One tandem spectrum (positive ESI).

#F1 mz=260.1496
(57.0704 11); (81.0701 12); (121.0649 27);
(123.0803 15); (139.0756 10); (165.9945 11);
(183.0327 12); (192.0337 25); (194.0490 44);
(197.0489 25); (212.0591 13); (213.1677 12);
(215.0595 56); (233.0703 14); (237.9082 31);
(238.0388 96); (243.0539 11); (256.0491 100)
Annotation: Best ion formula, uncertain: C12H22NO5+. Much of the strong signal is not assigned to this ion. tR 1.3 min.

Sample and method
Species: Homo sapiens
Instrument: Q Exactive
Method: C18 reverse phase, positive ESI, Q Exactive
Time: day 1
Extract: ethanol-water (9:1)
